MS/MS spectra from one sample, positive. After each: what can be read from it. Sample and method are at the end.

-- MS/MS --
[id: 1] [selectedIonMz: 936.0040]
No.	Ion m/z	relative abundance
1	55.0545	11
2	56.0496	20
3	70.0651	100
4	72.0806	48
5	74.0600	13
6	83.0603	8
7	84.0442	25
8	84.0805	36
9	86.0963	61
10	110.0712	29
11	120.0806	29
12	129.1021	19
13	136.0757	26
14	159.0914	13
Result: Fragments with one fitting formula: 159.0914 C10H11N2+, 136.0757 C8H10NO+, 129.1021 C6H13N2O+, 120.0806 C8H10N+, 110.0712 C5H8N3+, 86.0963 C5H12N+, 84.0805 C5H10N+, 84.0442 C4H6NO+, 83.0603 C4H7N2+, 74.0600 C3H8NO+, 72.0806 C4H10N+, 70.0651 C4H8N+, 56.0496 C3H6N+, 55.0545 C4H7+. Often a marker: 136.0757 (tyrosine immonium), 120.0806 (phenylalanine immonium), 110.0712 (histidine immonium); isomers are possible. Retention time: 327 s.

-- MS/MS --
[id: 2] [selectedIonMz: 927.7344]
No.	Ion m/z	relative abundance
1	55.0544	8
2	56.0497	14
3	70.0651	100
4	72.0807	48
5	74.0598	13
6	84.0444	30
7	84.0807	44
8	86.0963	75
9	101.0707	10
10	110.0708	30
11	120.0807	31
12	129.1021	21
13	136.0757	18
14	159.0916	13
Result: Fragments with one fitting formula: 159.0916 C10H11N2+, 136.0757 C8H10NO+, 129.1021 C6H13N2O+, 120.0807 C8H10N+, 110.0708 C5H8N3+, 101.0707 C4H9N2O+, 86.0963 C5H12N+, 84.0807 C5H10N+, 84.0444 C4H6NO+, 74.0598 C3H8NO+, 72.0807 C4H10N+, 70.0651 C4H8N+, 56.0497 C3H6N+, 55.0544 C4H7+. Often a marker: 136.0757 (tyrosine immonium), 120.0807 (phenylalanine immonium), 110.0708 (histidine immonium); isomers are possible. Retention time: 327 s.

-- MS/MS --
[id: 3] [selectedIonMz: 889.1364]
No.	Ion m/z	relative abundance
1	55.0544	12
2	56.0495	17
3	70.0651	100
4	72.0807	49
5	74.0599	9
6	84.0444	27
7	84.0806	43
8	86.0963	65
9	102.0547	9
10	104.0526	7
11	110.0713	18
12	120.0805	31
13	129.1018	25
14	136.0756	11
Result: Fragments with one fitting formula: 136.0756 C8H10NO+, 129.1018 C6H13N2O+, 120.0805 C8H10N+, 110.0713 C5H8N3+, 102.0547 C4H8NO2+, 86.0963 C5H12N+, 84.0806 C5H10N+, 84.0444 C4H6NO+, 74.0599 C3H8NO+, 72.0807 C4H10N+, 70.0651 C4H8N+, 56.0495 C3H6N+, 55.0544 C4H7+. Often a marker: 120.0805 (phenylalanine immonium), 110.0713 (histidine immonium), 86.0963 (leucine or isoleucine immonium); isomers are possible. Retention time: 328 s.

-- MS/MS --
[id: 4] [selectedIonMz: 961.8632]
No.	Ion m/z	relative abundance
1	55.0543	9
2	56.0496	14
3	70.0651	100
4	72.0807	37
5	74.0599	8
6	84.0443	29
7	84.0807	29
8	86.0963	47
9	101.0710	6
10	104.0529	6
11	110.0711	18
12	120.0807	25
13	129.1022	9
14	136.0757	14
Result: Fragments with one fitting formula: 136.0757 C8H10NO+, 129.1022 C6H13N2O+, 120.0807 C8H10N+, 110.0711 C5H8N3+, 101.0710 C4H9N2O+, 86.0963 C5H12N+, 84.0807 C5H10N+, 84.0443 C4H6NO+, 74.0599 C3H8NO+, 72.0807 C4H10N+, 70.0651 C4H8N+, 56.0496 C3H6N+, 55.0543 C4H7+. Often a marker: 120.0807 (phenylalanine immonium), 110.0711 (histidine immonium), 86.0963 (leucine or isoleucine immonium); isomers are possible. Retention time: 328 s.

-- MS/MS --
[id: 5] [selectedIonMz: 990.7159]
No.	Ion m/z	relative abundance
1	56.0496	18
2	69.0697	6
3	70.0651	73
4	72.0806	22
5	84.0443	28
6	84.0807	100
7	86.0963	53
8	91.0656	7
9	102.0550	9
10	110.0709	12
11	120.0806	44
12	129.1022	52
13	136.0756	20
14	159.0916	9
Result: Fragments with one fitting formula: 159.0916 C10H11N2+, 136.0756 C8H10NO+, 129.1022 C6H13N2O+, 120.0806 C8H10N+, 110.0709 C5H8N3+, 102.0550 C4H8NO2+, 86.0963 C5H12N+, 84.0807 C5H10N+, 84.0443 C4H6NO+, 72.0806 C4H10N+, 70.0651 C4H8N+, 69.0697 C5H9+, 56.0496 C3H6N+. Often a marker: 136.0756 (tyrosine immonium), 120.0806 (phenylalanine immonium), 86.0963 (leucine or isoleucine immonium); isomers are possible. Retention time: 329 s.

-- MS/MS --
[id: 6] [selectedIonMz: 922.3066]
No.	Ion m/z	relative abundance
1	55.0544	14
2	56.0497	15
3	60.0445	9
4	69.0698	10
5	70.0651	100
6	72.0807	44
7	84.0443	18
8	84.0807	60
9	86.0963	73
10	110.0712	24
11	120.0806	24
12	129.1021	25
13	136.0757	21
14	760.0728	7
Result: Fragments with one fitting formula: 136.0757 C8H10NO+, 129.1021 C6H13N2O+, 120.0806 C8H10N+, 110.0712 C5H8N3+, 86.0963 C5H12N+, 84.0807 C5H10N+, 84.0443 C4H6NO+, 72.0807 C4H10N+, 70.0651 C4H8N+, 69.0698 C5H9+, 60.0445 C2H6NO+, 56.0497 C3H6N+, 55.0544 C4H7+. Often a marker: 136.0757 (tyrosine immonium), 120.0806 (phenylalanine immonium), 110.0712 (histidine immonium); isomers are possible. Retention time: 331 s.

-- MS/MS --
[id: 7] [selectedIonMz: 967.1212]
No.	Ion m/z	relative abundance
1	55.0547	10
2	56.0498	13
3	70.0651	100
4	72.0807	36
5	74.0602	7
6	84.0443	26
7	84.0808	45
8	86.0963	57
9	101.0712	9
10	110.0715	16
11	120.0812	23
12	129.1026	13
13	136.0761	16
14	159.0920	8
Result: Fragments with one fitting formula: 159.0920 C10H11N2+, 136.0761 C8H10NO+, 129.1026 C6H13N2O+, 120.0812 C8H10N+, 110.0715 C5H8N3+, 101.0712 C4H9N2O+, 86.0963 C5H12N+, 84.0808 C5H10N+, 84.0443 C4H6NO+, 74.0602 C3H8NO+, 72.0807 C4H10N+, 70.0651 C4H8N+, 56.0498 C3H6N+, 55.0547 C4H7+. Often a marker: 136.0761 (tyrosine immonium), 120.0812 (phenylalanine immonium), 110.0715 (histidine immonium); isomers are possible. Retention time: 331 s.

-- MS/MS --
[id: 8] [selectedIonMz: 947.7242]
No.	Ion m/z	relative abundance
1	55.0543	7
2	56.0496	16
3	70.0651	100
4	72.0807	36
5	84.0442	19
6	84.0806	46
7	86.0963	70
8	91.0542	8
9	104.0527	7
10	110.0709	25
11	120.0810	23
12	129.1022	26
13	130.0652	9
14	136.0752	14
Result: Fragments with one fitting formula: 136.0752 C8H10NO+, 130.0652 C9H8N+, 129.1022 C6H13N2O+, 120.0810 C8H10N+, 110.0709 C5H8N3+, 91.0542 C7H7+, 86.0963 C5H12N+, 84.0806 C5H10N+, 84.0442 C4H6NO+, 72.0807 C4H10N+, 70.0651 C4H8N+, 56.0496 C3H6N+, 55.0543 C4H7+. Often a marker: 120.0810 (phenylalanine immonium), 110.0709 (histidine immonium), 86.0963 (leucine or isoleucine immonium); isomers are possible. Retention time: 331 s.

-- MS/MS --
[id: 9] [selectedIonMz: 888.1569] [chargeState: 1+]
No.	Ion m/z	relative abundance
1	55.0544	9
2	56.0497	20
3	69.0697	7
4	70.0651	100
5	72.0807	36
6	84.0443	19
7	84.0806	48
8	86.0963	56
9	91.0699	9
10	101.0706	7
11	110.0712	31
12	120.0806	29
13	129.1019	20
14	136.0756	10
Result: Fragments with one fitting formula: 136.0756 C8H10NO+, 129.1019 C6H13N2O+, 120.0806 C8H10N+, 110.0712 C5H8N3+, 101.0706 C4H9N2O+, 86.0963 C5H12N+, 84.0806 C5H10N+, 84.0443 C4H6NO+, 72.0807 C4H10N+, 70.0651 C4H8N+, 69.0697 C5H9+, 56.0497 C3H6N+, 55.0544 C4H7+. Often a marker: 120.0806 (phenylalanine immonium), 110.0712 (histidine immonium), 86.0963 (leucine or isoleucine immonium); isomers are possible. Retention time: 331 s.

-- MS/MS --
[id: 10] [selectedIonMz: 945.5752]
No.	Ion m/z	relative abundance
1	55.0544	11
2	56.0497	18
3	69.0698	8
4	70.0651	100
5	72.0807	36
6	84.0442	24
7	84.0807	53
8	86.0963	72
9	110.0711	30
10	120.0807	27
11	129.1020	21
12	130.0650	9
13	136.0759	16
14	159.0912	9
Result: Fragments with one fitting formula: 159.0912 C10H11N2+, 136.0759 C8H10NO+, 130.0650 C9H8N+, 129.1020 C6H13N2O+, 120.0807 C8H10N+, 110.0711 C5H8N3+, 86.0963 C5H12N+, 84.0807 C5H10N+, 84.0442 C4H6NO+, 72.0807 C4H10N+, 70.0651 C4H8N+, 69.0698 C5H9+, 56.0497 C3H6N+, 55.0544 C4H7+. Often a marker: 136.0759 (tyrosine immonium), 120.0807 (phenylalanine immonium), 110.0711 (histidine immonium); isomers are possible. Retention time: 332 s.

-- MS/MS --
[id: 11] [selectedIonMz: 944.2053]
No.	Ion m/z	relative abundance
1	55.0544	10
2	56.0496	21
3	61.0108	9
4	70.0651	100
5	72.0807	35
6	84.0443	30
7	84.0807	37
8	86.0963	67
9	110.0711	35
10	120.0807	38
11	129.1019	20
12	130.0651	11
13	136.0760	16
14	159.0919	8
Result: Fragments with one fitting formula: 159.0919 C10H11N2+, 136.0760 C8H10NO+, 130.0651 C9H8N+, 129.1019 C6H13N2O+, 120.0807 C8H10N+, 110.0711 C5H8N3+, 86.0963 C5H12N+, 84.0807 C5H10N+, 84.0443 C4H6NO+, 72.0807 C4H10N+, 70.0651 C4H8N+, 56.0496 C3H6N+, 55.0544 C4H7+. Often a marker: 136.0760 (tyrosine immonium), 120.0807 (phenylalanine immonium), 110.0711 (histidine immonium); isomers are possible. Retention time: 333 s.

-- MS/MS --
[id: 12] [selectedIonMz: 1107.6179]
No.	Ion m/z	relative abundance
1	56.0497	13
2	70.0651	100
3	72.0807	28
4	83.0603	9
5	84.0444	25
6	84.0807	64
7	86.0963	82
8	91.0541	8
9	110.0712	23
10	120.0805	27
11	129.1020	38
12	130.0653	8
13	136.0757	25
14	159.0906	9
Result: Fragments with one fitting formula: 136.0757 C8H10NO+, 130.0653 C9H8N+, 129.1020 C6H13N2O+, 120.0805 C8H10N+, 110.0712 C5H8N3+, 91.0541 C7H7+, 86.0963 C5H12N+, 84.0807 C5H10N+, 84.0444 C4H6NO+, 83.0603 C4H7N2+, 72.0807 C4H10N+, 70.0651 C4H8N+, 56.0497 C3H6N+. Often a marker: 136.0757 (tyrosine immonium), 120.0805 (phenylalanine immonium), 110.0712 (histidine immonium); isomers are possible. Retention time: 333 s.

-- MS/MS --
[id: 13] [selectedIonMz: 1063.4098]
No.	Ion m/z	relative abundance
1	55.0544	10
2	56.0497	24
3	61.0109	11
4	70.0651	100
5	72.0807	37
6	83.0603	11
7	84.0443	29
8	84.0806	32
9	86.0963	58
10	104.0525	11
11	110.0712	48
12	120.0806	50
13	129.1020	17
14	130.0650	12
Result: Fragments with one fitting formula: 130.0650 C9H8N+, 129.1020 C6H13N2O+, 120.0806 C8H10N+, 110.0712 C5H8N3+, 86.0963 C5H12N+, 84.0806 C5H10N+, 84.0443 C4H6NO+, 83.0603 C4H7N2+, 72.0807 C4H10N+, 70.0651 C4H8N+, 56.0497 C3H6N+, 55.0544 C4H7+. Often a marker: 120.0806 (phenylalanine immonium), 110.0712 (histidine immonium), 86.0963 (leucine or isoleucine immonium); isomers are possible. Retention time: 334 s.

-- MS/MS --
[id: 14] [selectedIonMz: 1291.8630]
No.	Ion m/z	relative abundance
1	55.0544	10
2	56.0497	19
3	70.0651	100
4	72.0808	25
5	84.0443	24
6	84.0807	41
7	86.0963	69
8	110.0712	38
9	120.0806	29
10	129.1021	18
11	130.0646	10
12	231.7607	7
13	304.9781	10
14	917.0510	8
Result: Fragments with one fitting formula: 130.0646 C9H8N+, 129.1021 C6H13N2O+, 120.0806 C8H10N+, 110.0712 C5H8N3+, 86.0963 C5H12N+, 84.0807 C5H10N+, 84.0443 C4H6NO+, 72.0808 C4H10N+, 70.0651 C4H8N+, 56.0497 C3H6N+, 55.0544 C4H7+. Often a marker: 120.0806 (phenylalanine immonium), 110.0712 (histidine immonium), 86.0963 (leucine or isoleucine immonium); isomers are possible. Retention time: 334 s.

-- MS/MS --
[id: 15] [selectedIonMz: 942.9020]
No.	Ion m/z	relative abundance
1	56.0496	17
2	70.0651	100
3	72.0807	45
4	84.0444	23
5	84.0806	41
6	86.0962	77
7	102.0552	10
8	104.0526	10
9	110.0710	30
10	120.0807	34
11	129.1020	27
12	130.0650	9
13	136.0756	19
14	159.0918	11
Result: Fragments with one fitting formula: 159.0918 C10H11N2+, 136.0756 C8H10NO+, 130.0650 C9H8N+, 129.1020 C6H13N2O+, 120.0807 C8H10N+, 110.0710 C5H8N3+, 102.0552 C4H8NO2+, 86.0962 C5H12N+, 84.0806 C5H10N+, 84.0444 C4H6NO+, 72.0807 C4H10N+, 70.0651 C4H8N+, 56.0496 C3H6N+. Often a marker: 136.0756 (tyrosine immonium), 120.0807 (phenylalanine immonium), 110.0710 (histidine immonium); isomers are possible. Retention time: 334 s.

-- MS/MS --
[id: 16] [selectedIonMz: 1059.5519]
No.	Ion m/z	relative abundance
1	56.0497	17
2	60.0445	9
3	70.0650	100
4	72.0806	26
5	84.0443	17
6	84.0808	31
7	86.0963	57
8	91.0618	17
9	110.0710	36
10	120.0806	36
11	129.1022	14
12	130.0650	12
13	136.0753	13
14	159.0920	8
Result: Fragments with one fitting formula: 159.0920 C10H11N2+, 136.0753 C8H10NO+, 130.0650 C9H8N+, 129.1022 C6H13N2O+, 120.0806 C8H10N+, 110.0710 C5H8N3+, 86.0963 C5H12N+, 84.0808 C5H10N+, 84.0443 C4H6NO+, 72.0806 C4H10N+, 70.0650 C4H8N+, 60.0445 C2H6NO+, 56.0497 C3H6N+. Often a marker: 120.0806 (phenylalanine immonium), 110.0710 (histidine immonium), 86.0963 (leucine or isoleucine immonium); isomers are possible. Retention time: 335 s.

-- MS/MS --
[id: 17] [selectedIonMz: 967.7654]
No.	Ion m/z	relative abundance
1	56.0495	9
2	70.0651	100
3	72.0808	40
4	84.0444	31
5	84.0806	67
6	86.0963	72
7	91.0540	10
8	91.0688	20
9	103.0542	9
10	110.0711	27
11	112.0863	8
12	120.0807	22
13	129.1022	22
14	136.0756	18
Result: Fragments with one fitting formula: 136.0756 C8H10NO+, 129.1022 C6H13N2O+, 120.0807 C8H10N+, 112.0863 C5H10N3+, 110.0711 C5H8N3+, 103.0542 C8H7+, 91.0540 C7H7+, 86.0963 C5H12N+, 84.0806 C5H10N+, 84.0444 C4H6NO+, 72.0808 C4H10N+, 70.0651 C4H8N+, 56.0495 C3H6N+. Often a marker: 136.0756 (tyrosine immonium), 120.0807 (phenylalanine immonium), 110.0711 (histidine immonium); isomers are possible. Retention time: 335 s.

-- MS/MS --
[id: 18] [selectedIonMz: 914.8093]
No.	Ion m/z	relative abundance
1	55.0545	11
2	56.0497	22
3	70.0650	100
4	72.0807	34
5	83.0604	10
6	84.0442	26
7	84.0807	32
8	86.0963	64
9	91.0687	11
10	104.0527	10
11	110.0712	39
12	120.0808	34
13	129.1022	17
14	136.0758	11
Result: Fragments with one fitting formula: 136.0758 C8H10NO+, 129.1022 C6H13N2O+, 120.0808 C8H10N+, 110.0712 C5H8N3+, 86.0963 C5H12N+, 84.0807 C5H10N+, 84.0442 C4H6NO+, 83.0604 C4H7N2+, 72.0807 C4H10N+, 70.0650 C4H8N+, 56.0497 C3H6N+, 55.0545 C4H7+. Often a marker: 120.0808 (phenylalanine immonium), 110.0712 (histidine immonium), 86.0963 (leucine or isoleucine immonium); isomers are possible. Retention time: 335 s.

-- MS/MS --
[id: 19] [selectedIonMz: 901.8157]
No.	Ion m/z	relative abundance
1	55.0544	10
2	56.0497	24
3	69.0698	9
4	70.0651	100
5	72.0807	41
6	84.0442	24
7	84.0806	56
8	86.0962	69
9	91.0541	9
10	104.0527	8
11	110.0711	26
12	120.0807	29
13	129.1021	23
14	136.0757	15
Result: Fragments with one fitting formula: 136.0757 C8H10NO+, 129.1021 C6H13N2O+, 120.0807 C8H10N+, 110.0711 C5H8N3+, 91.0541 C7H7+, 86.0962 C5H12N+, 84.0806 C5H10N+, 84.0442 C4H6NO+, 72.0807 C4H10N+, 70.0651 C4H8N+, 69.0698 C5H9+, 56.0497 C3H6N+, 55.0544 C4H7+. Often a marker: 120.0807 (phenylalanine immonium), 110.0711 (histidine immonium), 86.0962 (leucine or isoleucine immonium); isomers are possible. Retention time: 335 s.

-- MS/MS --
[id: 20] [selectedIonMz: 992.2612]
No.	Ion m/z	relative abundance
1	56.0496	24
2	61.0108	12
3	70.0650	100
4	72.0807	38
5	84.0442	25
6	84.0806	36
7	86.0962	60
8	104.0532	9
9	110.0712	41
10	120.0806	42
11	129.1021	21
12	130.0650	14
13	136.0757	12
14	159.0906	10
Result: Fragments with one fitting formula: 136.0757 C8H10NO+, 130.0650 C9H8N+, 129.1021 C6H13N2O+, 120.0806 C8H10N+, 110.0712 C5H8N3+, 86.0962 C5H12N+, 84.0806 C5H10N+, 84.0442 C4H6NO+, 72.0807 C4H10N+, 70.0650 C4H8N+, 56.0496 C3H6N+. Often a marker: 120.0806 (phenylalanine immonium), 110.0712 (histidine immonium), 86.0962 (leucine or isoleucine immonium); isomers are possible. Retention time: 335 s.

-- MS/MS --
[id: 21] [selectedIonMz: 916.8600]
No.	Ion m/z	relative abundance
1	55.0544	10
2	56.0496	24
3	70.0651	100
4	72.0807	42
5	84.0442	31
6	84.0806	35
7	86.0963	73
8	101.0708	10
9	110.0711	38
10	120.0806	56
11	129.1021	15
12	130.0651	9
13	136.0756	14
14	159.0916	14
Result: Fragments with one fitting formula: 159.0916 C10H11N2+, 136.0756 C8H10NO+, 130.0651 C9H8N+, 129.1021 C6H13N2O+, 120.0806 C8H10N+, 110.0711 C5H8N3+, 101.0708 C4H9N2O+, 86.0963 C5H12N+, 84.0806 C5H10N+, 84.0442 C4H6NO+, 72.0807 C4H10N+, 70.0651 C4H8N+, 56.0496 C3H6N+, 55.0544 C4H7+. Often a marker: 120.0806 (phenylalanine immonium), 110.0711 (histidine immonium), 86.0963 (leucine or isoleucine immonium); isomers are possible. Retention time: 336 s.

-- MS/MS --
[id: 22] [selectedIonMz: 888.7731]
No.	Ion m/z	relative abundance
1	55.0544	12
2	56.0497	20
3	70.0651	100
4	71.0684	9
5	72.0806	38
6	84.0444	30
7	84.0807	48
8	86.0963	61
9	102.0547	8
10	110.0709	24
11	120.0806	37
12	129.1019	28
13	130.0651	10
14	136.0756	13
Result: Fragments with one fitting formula: 136.0756 C8H10NO+, 130.0651 C9H8N+, 129.1019 C6H13N2O+, 120.0806 C8H10N+, 110.0709 C5H8N3+, 102.0547 C4H8NO2+, 86.0963 C5H12N+, 84.0807 C5H10N+, 84.0444 C4H6NO+, 72.0806 C4H10N+, 70.0651 C4H8N+, 56.0497 C3H6N+, 55.0544 C4H7+. Often a marker: 120.0806 (phenylalanine immonium), 110.0709 (histidine immonium), 86.0963 (leucine or isoleucine immonium); isomers are possible. Retention time: 336 s.

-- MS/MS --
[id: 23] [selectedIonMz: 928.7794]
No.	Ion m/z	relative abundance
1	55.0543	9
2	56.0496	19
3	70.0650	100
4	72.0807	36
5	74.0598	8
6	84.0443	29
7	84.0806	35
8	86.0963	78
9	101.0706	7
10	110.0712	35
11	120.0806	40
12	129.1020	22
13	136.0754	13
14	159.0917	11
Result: Fragments with one fitting formula: 159.0917 C10H11N2+, 136.0754 C8H10NO+, 129.1020 C6H13N2O+, 120.0806 C8H10N+, 110.0712 C5H8N3+, 101.0706 C4H9N2O+, 86.0963 C5H12N+, 84.0806 C5H10N+, 84.0443 C4H6NO+, 74.0598 C3H8NO+, 72.0807 C4H10N+, 70.0650 C4H8N+, 56.0496 C3H6N+, 55.0543 C4H7+. Often a marker: 120.0806 (phenylalanine immonium), 110.0712 (histidine immonium), 86.0963 (leucine or isoleucine immonium); isomers are possible. Retention time: 336 s.

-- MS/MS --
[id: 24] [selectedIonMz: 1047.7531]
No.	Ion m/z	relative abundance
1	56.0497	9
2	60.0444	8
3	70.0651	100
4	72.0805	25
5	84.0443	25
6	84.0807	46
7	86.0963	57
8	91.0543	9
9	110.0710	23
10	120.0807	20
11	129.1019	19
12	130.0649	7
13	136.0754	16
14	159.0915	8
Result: Fragments with one fitting formula: 159.0915 C10H11N2+, 136.0754 C8H10NO+, 130.0649 C9H8N+, 129.1019 C6H13N2O+, 120.0807 C8H10N+, 110.0710 C5H8N3+, 91.0543 C7H7+, 86.0963 C5H12N+, 84.0807 C5H10N+, 84.0443 C4H6NO+, 72.0805 C4H10N+, 70.0651 C4H8N+, 60.0444 C2H6NO+, 56.0497 C3H6N+. Often a marker: 136.0754 (tyrosine immonium), 120.0807 (phenylalanine immonium), 110.0710 (histidine immonium); isomers are possible. Retention time: 337 s.

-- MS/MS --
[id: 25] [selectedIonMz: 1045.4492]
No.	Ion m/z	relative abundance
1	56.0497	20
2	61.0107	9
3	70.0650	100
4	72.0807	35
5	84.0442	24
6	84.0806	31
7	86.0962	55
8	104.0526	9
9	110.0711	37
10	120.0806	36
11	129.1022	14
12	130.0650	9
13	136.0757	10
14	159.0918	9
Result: Fragments with one fitting formula: 159.0918 C10H11N2+, 136.0757 C8H10NO+, 130.0650 C9H8N+, 129.1022 C6H13N2O+, 120.0806 C8H10N+, 110.0711 C5H8N3+, 86.0962 C5H12N+, 84.0806 C5H10N+, 84.0442 C4H6NO+, 72.0807 C4H10N+, 70.0650 C4H8N+, 56.0497 C3H6N+. Often a marker: 120.0806 (phenylalanine immonium), 110.0711 (histidine immonium), 86.0962 (leucine or isoleucine immonium); isomers are possible. Retention time: 337 s.

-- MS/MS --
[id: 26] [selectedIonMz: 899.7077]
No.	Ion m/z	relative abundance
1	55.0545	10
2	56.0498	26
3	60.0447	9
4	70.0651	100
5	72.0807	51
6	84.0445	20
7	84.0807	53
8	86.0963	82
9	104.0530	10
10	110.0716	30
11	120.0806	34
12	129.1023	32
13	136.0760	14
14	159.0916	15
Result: Fragments with one fitting formula: 159.0916 C10H11N2+, 136.0760 C8H10NO+, 129.1023 C6H13N2O+, 120.0806 C8H10N+, 86.0963 C5H12N+, 84.0807 C5H10N+, 84.0445 C4H6NO+, 72.0807 C4H10N+, 70.0651 C4H8N+, 60.0447 C2H6NO+, 56.0498 C3H6N+, 55.0545 C4H7+. Often a marker: 159.0916 (tryptophan immonium), 120.0806 (phenylalanine immonium), 86.0963 (leucine or isoleucine immonium); isomers are possible. Retention time: 337 s.

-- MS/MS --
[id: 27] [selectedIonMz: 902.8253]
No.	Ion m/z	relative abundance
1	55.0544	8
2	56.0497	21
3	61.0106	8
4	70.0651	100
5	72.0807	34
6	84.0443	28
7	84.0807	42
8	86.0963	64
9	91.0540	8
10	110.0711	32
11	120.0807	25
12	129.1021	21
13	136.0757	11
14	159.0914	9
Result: Fragments with one fitting formula: 159.0914 C10H11N2+, 136.0757 C8H10NO+, 129.1021 C6H13N2O+, 120.0807 C8H10N+, 110.0711 C5H8N3+, 91.0540 C7H7+, 86.0963 C5H12N+, 84.0807 C5H10N+, 84.0443 C4H6NO+, 72.0807 C4H10N+, 70.0651 C4H8N+, 56.0497 C3H6N+, 55.0544 C4H7+. Often a marker: 120.0807 (phenylalanine immonium), 110.0711 (histidine immonium), 86.0963 (leucine or isoleucine immonium); isomers are possible. Retention time: 337 s.

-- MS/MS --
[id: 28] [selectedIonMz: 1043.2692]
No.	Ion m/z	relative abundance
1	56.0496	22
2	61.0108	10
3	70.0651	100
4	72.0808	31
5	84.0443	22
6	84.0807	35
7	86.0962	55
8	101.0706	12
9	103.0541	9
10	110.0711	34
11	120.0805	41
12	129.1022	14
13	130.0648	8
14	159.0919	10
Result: Fragments with one fitting formula: 159.0919 C10H11N2+, 130.0648 C9H8N+, 129.1022 C6H13N2O+, 120.0805 C8H10N+, 110.0711 C5H8N3+, 103.0541 C8H7+, 101.0706 C4H9N2O+, 86.0962 C5H12N+, 84.0807 C5H10N+, 84.0443 C4H6NO+, 72.0808 C4H10N+, 70.0651 C4H8N+, 56.0496 C3H6N+. Often a marker: 120.0805 (phenylalanine immonium), 110.0711 (histidine immonium), 86.0962 (leucine or isoleucine immonium); isomers are possible. Retention time: 337 s.

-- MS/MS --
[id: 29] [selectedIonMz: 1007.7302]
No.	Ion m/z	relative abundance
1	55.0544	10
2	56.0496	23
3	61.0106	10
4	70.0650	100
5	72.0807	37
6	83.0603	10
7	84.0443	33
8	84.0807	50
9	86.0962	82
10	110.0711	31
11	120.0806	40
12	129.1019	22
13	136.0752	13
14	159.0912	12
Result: Fragments with one fitting formula: 159.0912 C10H11N2+, 136.0752 C8H10NO+, 129.1019 C6H13N2O+, 120.0806 C8H10N+, 110.0711 C5H8N3+, 86.0962 C5H12N+, 84.0807 C5H10N+, 84.0443 C4H6NO+, 83.0603 C4H7N2+, 72.0807 C4H10N+, 70.0650 C4H8N+, 56.0496 C3H6N+, 55.0544 C4H7+. Often a marker: 120.0806 (phenylalanine immonium), 110.0711 (histidine immonium), 86.0962 (leucine or isoleucine immonium); isomers are possible. Retention time: 338 s.

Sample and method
Species: Mus musculus
MS platform: Q Exactive
Preparation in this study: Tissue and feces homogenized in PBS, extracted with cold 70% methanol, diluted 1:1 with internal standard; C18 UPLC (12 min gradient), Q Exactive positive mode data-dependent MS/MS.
Material: kidney
Extract: 70% methanol
Genotype: Baat knockout
Dataset: BAAT knockout mouse metabolome
Repository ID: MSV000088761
